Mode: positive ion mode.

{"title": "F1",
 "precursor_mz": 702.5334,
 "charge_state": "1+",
 "ms2": {"80.0542": 56,"81.0697": [52, "C6H9+"],"85.0643": [117, "C5H9O+"],"87.0437": [304, "C4H7O2+"],"87.0620": 66,"89.0594": [1000, "C4H9O2+"],"90.0627": 52,"99.0801": [212, "C6H11O+"],"101.0593": [76, "C5H9O2+"],"102.0671": 97,"103.0750": [51, "C5H11O2+"],"109.0750": 41,"115.0749": [74, "C6H11O2+"],"117.0906": [206, "C6H13O2+"],"124.0802": 71,"129.0905": [91, "C7H13O2+"],"131.0881": 65,"133.0855": 605,"134.0890": 47,"143.1064": [50, "C8H15O2+"],"146.0934": 61,"147.1011": [56, "C7H15O3+"],"155.1064": [52, "C9H15O2+"],"157.1218": [108, "C9H17O2+"],"175.1328": [49, "C9H19O3+"],"177.1116": [192, "C8H17O4+"]}}
ID: Ion C35H76NO12+, likely [M+NH4]+ of C35H72O12; structure open. Class: Organooxygen compounds. Retention 1259 s.
Possible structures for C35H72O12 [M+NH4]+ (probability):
- 10% CCCCCCCCCCCCCOCCOCCOCCOCCOCCOCCOCCOCCOCCOCCOCCO
- 90% not listed

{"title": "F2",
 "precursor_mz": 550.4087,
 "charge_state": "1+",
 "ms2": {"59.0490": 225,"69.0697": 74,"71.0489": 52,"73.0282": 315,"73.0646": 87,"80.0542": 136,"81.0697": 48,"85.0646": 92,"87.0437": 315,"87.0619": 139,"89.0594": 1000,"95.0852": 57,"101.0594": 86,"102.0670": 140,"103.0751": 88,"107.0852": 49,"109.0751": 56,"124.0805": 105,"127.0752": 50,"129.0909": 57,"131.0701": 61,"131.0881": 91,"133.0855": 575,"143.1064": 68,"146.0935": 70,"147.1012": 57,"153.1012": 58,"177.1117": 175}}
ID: Small ions: 147.1012 C7H15O3+, 143.1064 C8H15O2+, 131.0701 C6H11O3+, 129.0909 C7H13O2+, 127.0752 C7H11O2+, 103.0751 C5H11O2+, 101.0594 C5H9O2+, 95.0852 C7H11+, 89.0594 C4H9O2+, 87.0437 C4H7O2+, 85.0646 C5H9O+, 73.0646 C4H9O+, 73.0282 C3H5O2+, 71.0489 C4H7O+, 69.0697 C5H9+, 59.0490 C3H7O+. Commonly read as 89.0594 (polyethylene glycol unit), though other structures fit. Retention 1259 s.

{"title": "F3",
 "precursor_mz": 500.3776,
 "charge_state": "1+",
 "ms2": {"57.0333": [117, "C3H5O+"],"59.0490": [1000, "C3H7O+"],"69.0697": [124, "C5H9+"],"73.0282": [43, "C3H5O2+"],"73.0645": [65, "C4H9O+"],"81.0696": [146, "C6H9+"],"83.0852": [91, "C6H11+"],"85.0645": [208, "C5H9O+"],"87.0438": [80, "C4H7O2+"],"89.0594": [115, "C4H9O2+"],"97.0645": [67, "C6H9O+"],"99.0801": [738, "C6H11O+"],"101.0593": [59, "C5H9O2+"],"115.0749": [136, "C6H11O2+"],"117.0906": [478, "C6H13O2+"],"127.1114": [89, "C8H15O+"],"133.0855": 79,"141.1270": [58, "C9H17O+"],"143.1062": [198, "C8H15O2+"],"155.1062": [171, "C9H15O2+"],"157.1218": [375, "C9H17O2+"],"175.1325": [136, "C9H19O3+"],"215.1636": [137, "C12H23O3+"],"233.1742": [79, "C12H25O4+"],"291.2159": 47}}
ID: [M+NH4]+ of C24H50O9; a weak lead is PPG (8), CC(O)COC(C)COC(C)COC(C)COC(C)COC(C)COC(C)COC(C)CO or something close to it. Class: Organooxygen compounds. Retention 1259 s.

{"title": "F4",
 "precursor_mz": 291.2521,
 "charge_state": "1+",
 "ms2": {"57.0697": [430, "C4H9+"],"59.0489": [64, "C3H7O+"],"71.0853": [410, "C5H11+"],"73.0282": [63, "C3H5O2+"],"85.1009": [312, "C6H13+"],"89.0594": 1000,"101.0593": [66, "C5H9O2+ loss of C11H26O2"],"107.0699": [325, "C4H11O3+ loss of C12H24O"],"133.0854": 120,"151.0961": [138, "C6H15O4+ loss of C10H20"],"263.1158": 76}}
ID: [M+H]+ of C16H34O4; a weak lead is 2-[2-(2-decoxyethoxy)ethoxy]ethanol, CCCCCCCCCCOCCOCCOCCO or something close to it. Class: Organooxygen compounds. Retention 1259 s.
Possible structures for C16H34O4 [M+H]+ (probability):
- 55% 2-[2-(2-decoxyethoxy)ethoxy]ethanol, CCCCCCCCCCOCCOCCOCCO
- 4% 2-[2-(2-decan-2-yloxyethoxy)ethoxy]ethanol, CCCCCCCCC(C)OCCOCCOCCO
- 41% not listed

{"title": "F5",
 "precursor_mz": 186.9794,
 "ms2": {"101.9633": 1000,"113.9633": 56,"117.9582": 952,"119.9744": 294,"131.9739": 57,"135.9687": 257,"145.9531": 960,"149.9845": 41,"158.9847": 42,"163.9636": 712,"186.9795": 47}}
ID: Reads as inorganic or metal-containing ion. Retention 1259 s.

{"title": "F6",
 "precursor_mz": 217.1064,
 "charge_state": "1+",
 "ms2": {"57.0697": [152, "C4H9+ loss of C6H8O5"],"71.0490": [150, "C4H7O+ loss of C6H10O4"],"72.0442": 163,"73.0646": [135, "C4H9O+ loss of C6H8O4"],"81.0697": [71, "C6H9+ loss of C4H8O5"],"83.0853": [71, "C6H11+ loss of C4H6O5"],"89.0594": [193, "C4H9O2+ loss of C6H8O3"],"90.0546": 223,"101.0593": [164, "C5H9O2+ loss of C5H8O3"],"105.0696": [162, "C8H9+ loss of C2H8O5"],"107.0852": [92, "C8H11+ loss of C2H6O5"],"111.0437": [490, "C6H7O2+ loss of C4H10O3"],"119.0851": [134, "C9H11+ loss of CH6O5"],"129.0542": [166, "C6H9O3+ loss of C4H8O2"],"143.0850": 135,"145.1007": 120,"155.0699": [713, "C8H11O3+ loss of C2H6O2"],"157.1008": 189,"159.1164": 184,"161.0958": 105,"170.1535": 576,"171.1568": 101,"173.0804": [1000, "C8H13O4+ loss of C2H4O"],"173.1323": 72,"175.1115": 70,"199.0964": [95, "C10H15O4+ loss of H2O"],"199.1476": 515,"217.1063": [917, "C10H17O5+ (precursor)"]}}
ID: [M+H]+ of C10H16O5; a weak lead is Lactone G (AA-DEG), O=C1CCCCC(=O)OCCOCCO1 or something close to it. Retention 1260 s.
Possible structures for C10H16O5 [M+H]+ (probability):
- 25% Lactone G (AA-DEG), O=C1CCCCC(=O)OCCOCCO1
- 75% not listed

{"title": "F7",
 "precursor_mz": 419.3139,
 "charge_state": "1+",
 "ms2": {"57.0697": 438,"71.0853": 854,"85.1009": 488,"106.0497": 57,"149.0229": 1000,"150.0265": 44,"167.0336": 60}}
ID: Tentative formulas, best first: C26H43O4+ (69% of fragment height). Assuming C26H43O4+: fragment formulas: 167.0336 C8H7O4+, 149.0229 C8H5O3+, 85.1009 C6H13+, 71.0853 C5H11+, 57.0697 C4H9+. Retention 1260 s.

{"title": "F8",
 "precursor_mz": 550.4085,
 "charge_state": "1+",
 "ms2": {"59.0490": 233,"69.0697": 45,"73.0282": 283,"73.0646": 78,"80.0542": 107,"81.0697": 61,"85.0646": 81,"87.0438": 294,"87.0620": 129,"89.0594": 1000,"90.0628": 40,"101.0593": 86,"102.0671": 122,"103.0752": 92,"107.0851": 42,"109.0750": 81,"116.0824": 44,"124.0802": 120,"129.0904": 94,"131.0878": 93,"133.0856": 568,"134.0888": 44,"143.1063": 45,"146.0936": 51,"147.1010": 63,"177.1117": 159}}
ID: Small ions: 147.1010 C7H15O3+, 129.0904 C7H13O2+, 103.0752 C5H11O2+, 101.0593 C5H9O2+, 89.0594 C4H9O2+, 87.0438 C4H7O2+, 85.0646 C5H9O+, 81.0697 C6H9+, 73.0646 C4H9O+, 73.0282 C3H5O2+, 59.0490 C3H7O+. Commonly read as 89.0594 (polyethylene glycol unit), though other structures fit. Retention 1260 s.

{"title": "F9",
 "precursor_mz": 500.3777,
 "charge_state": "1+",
 "ms2": {"57.0333": [136, "C3H5O+"],"59.0489": [1000, "C3H7O+"],"69.0696": [133, "C5H9+"],"73.0645": [56, "C4H9O+"],"81.0696": [134, "C6H9+"],"83.0852": [90, "C6H11+"],"85.0645": [218, "C5H9O+"],"87.0437": [78, "C4H7O2+"],"89.0594": [132, "C4H9O2+"],"97.0644": [77, "C6H9O+"],"99.0800": [709, "C6H11O+"],"101.0593": [60, "C5H9O2+"],"113.0593": [41, "C6H9O2+"],"115.0749": [138, "C6H11O2+"],"117.0906": [458, "C6H13O2+"],"127.1113": [62, "C8H15O+"],"133.0855": 76,"141.1269": [56, "C9H17O+"],"143.1062": [196, "C8H15O2+"],"155.1062": [147, "C9H15O2+"],"157.1218": [340, "C9H17O2+"],"175.1324": [145, "C9H19O3+"],"215.1634": [145, "C12H23O3+"],"233.1741": [81, "C12H25O4+"],"291.2157": 55}}
ID: [M+NH4]+ of C24H50O9; a weak lead is PPG (8), CC(O)COC(C)COC(C)COC(C)COC(C)COC(C)COC(C)COC(C)CO or something close to it. Class: Organooxygen compounds. Retention 1260 s.

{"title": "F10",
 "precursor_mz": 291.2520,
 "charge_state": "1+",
 "ms2": {"57.0697": [402, "C4H9+"],"59.0490": [70, "C3H7O+"],"71.0853": [348, "C5H11+"],"73.0283": [48, "C3H5O2+"],"85.1009": [309, "C6H13+"],"89.0594": 1000,"101.0595": [66, "C5H9O2+ loss of C11H26O2"],"107.0699": [318, "C4H11O3+ loss of C12H24O"],"133.0857": 133,"151.0961": [129, "C6H15O4+ loss of C10H20"],"263.1168": 65}}
ID: [M+H]+ of C16H34O4; a weak lead is 2-[2-(2-decoxyethoxy)ethoxy]ethanol, CCCCCCCCCCOCCOCCOCCO or something close to it. Class: Organooxygen compounds. Retention 1260 s.
Possible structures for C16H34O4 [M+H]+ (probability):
- 55% 2-[2-(2-decoxyethoxy)ethoxy]ethanol, CCCCCCCCCCOCCOCCOCCO
- 4% 2-[2-(2-decan-2-yloxyethoxy)ethoxy]ethanol, CCCCCCCCC(C)OCCOCCOCCO
- 41% not listed

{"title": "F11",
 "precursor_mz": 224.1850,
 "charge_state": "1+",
 "ms2": {"57.0697": [273, "C4H9+ loss of C6H17NO4"],"69.0697": [247, "C5H9+ loss of C5H17NO4"],"71.0489": [154, "C4H7O+ loss of C6H19NO3"],"71.0854": [162, "C5H11+ loss of C5H15NO4"],"73.0646": [135, "C4H9O+ loss of C6H17NO3"],"81.0696": [312, "C6H9+ loss of C4H17NO4"],"83.0853": [372, "C6H11+ loss of C4H15NO4"],"93.0695": [121, "C7H9+ loss of C3H17NO4"],"95.0852": [301, "C7H11+ loss of C3H15NO4"],"97.1009": [224, "C7H13+ loss of C3H13NO4"],"99.0436": [121, "C5H7O2+ loss of C5H19NO2"],"99.0800": [122, "C6H11O+ loss of C4H15NO3"],"100.1117": 1000,"107.0852": [250, "C8H11+ loss of C2H15NO4"],"109.1008": [171, "C8H13+ loss of C2H13NO4"],"111.0800": [121, "C7H11O+ loss of C3H15NO3"],"114.0910": 118,"121.1009": [198, "C9H13+ loss of CH13NO4"],"123.1163": [120, "C9H15+ loss of CH11NO4"],"125.0956": [137, "C8H13O+ loss of C2H13NO3"],"149.0955": 117,"163.1477": 349,"173.1321": 136,"180.1742": 582,"181.1581": 162,"198.1849": 157,"207.1374": 208,"209.1642": 322}}
ID: Best ion formula, uncertain: C10H26NO4+. Another ion of the same compound would help confirm this. Retention 1260 s.

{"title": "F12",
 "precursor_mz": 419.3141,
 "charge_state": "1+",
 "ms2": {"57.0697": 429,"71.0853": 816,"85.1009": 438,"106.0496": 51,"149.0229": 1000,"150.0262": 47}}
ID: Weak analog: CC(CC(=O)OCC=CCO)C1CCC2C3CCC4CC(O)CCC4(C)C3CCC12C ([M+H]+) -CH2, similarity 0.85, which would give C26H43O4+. Tentative formulas, best first: C26H43O4+ (75% of fragment height). Assuming C26H43O4+: fragments: 149.0229 C8H5O3+, 85.1009 C6H13+, 71.0853 C5H11+, 57.0697 C4H9+. Retention 1260 s.

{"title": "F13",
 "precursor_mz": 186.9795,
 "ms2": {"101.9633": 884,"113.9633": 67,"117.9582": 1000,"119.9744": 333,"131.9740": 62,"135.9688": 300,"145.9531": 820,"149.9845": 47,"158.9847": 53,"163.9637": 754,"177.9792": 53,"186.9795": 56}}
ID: Reads as inorganic or metal-containing ion. Retention 1261 s.

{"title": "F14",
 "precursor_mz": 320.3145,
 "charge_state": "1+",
 "ms2": {"57.0697": [454, "C4H9+"],"58.0732": 44,"59.0490": [58, "C3H7O+"],"71.0853": [344, "C5H11+"],"72.0888": 43,"85.1009": [230, "C6H13+"],"89.0594": 1000,"90.0627": 81,"101.0593": [107, "C5H9O2+"],"107.0700": [50, "C4H11O3+"],"133.0855": 124,"151.0961": 156,"171.1378": [67, "C10H19O2+ loss of C8H23NO"],"201.8643": 70}}
ID: Best ion formula, uncertain: C18H42NO3+. Retention 1261 s.
Possible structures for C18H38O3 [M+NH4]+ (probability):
- 23% 2-(2-tetradecoxyethoxy)ethanol, CCCCCCCCCCCCCCOCCOCCO
- 77% not listed

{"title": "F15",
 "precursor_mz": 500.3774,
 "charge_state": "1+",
 "ms2": {"57.0333": [136, "C3H5O+"],"59.0489": [1000, "C3H7O+"],"69.0697": [106, "C5H9+"],"73.0282": [41, "C3H5O2+"],"73.0646": [41, "C4H9O+"],"81.0696": [133, "C6H9+"],"83.0852": [79, "C6H11+"],"85.0644": [227, "C5H9O+"],"87.0437": [100, "C4H7O2+"],"89.0594": [144, "C4H9O2+"],"97.0643": [63, "C6H9O+"],"99.0801": [673, "C6H11O+"],"101.0593": [59, "C5H9O2+"],"101.0957": [40, "C6H13O+"],"113.0594": [45, "C6H9O2+"],"115.0750": [128, "C6H11O2+"],"117.0906": [451, "C6H13O2+"],"127.1113": [73, "C8H15O+"],"133.0854": 82,"141.1272": [51, "C9H17O+"],"143.1062": [208, "C8H15O2+"],"155.1062": [151, "C9H15O2+"],"157.1218": [358, "C9H17O2+"],"175.1323": [142, "C9H19O3+"],"215.1636": [152, "C12H23O3+"],"233.1739": [90, "C12H25O4+"]}}
ID: [M+NH4]+ of C24H50O9; a weak lead is PPG (8), CC(O)COC(C)COC(C)COC(C)COC(C)COC(C)COC(C)COC(C)CO or something close to it. Class: Organooxygen compounds. Retention 1261 s.

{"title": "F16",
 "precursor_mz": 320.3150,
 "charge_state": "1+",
 "ms2": {"57.0697": [453, "C4H9+"],"59.0490": [126, "C3H7O+"],"71.0853": [321, "C5H11+"],"73.0282": [45, "C3H5O2+"],"85.1009": [210, "C6H13+"],"89.0594": 1000,"90.0627": 80,"101.0593": [90, "C5H9O2+"],"107.0698": [74, "C4H11O3+"],"133.0854": 134,"151.0960": 181,"171.1374": [88, "C10H19O2+ loss of C8H23NO"],"219.8750": 58}}
ID: Best ion formula, uncertain: C18H42NO3+. Retention 1262 s.
Possible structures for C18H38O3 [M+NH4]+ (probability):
- 23% 2-(2-tetradecoxyethoxy)ethanol, CCCCCCCCCCCCCCOCCOCCO
- 77% not listed

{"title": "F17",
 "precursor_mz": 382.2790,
 "ms2": {"59.0489": [171, "C3H7O+"],"87.0437": [1000, "C4H7O2+"],"89.0593": [80, "C4H9O2+"],"101.0593": [89, "C5H9O2+"],"117.0907": [42, "C6H13O2+"],"171.1374": [66, "C10H19O2+"]}}
ID: Ion C18H40NO7+, likely [M+NH4]+ of C18H36O7; structure open. Retention 1262 s.

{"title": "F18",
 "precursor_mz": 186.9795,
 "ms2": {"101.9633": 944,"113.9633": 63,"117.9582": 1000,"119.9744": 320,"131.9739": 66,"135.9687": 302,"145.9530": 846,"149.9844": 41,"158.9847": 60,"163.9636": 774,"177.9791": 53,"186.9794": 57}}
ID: Reads as inorganic or metal-containing ion. Retention 1262 s.

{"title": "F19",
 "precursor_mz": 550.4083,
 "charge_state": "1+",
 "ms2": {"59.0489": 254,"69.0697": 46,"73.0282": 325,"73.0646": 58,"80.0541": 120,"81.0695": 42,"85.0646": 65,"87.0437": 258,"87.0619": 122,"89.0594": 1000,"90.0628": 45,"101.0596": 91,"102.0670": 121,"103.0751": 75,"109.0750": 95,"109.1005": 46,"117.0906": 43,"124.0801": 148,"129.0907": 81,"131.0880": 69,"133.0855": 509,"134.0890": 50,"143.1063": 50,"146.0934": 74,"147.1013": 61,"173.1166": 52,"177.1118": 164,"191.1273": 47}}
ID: Small ions: 173.1166 C9H17O3+, 147.1013 C7H15O3+, 129.0907 C7H13O2+, 103.0751 C5H11O2+, 101.0596 C5H9O2+, 89.0594 C4H9O2+, 87.0437 C4H7O2+, 85.0646 C5H9O+, 73.0646 C4H9O+, 73.0282 C3H5O2+, 59.0489 C3H7O+. Commonly read as 89.0594 (polyethylene glycol unit), though other structures fit. Retention 1262 s.

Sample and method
Species: Archangium primigenium
Instrument: Orbitrap Fusion
Method: Orbitrap Fusion
Title: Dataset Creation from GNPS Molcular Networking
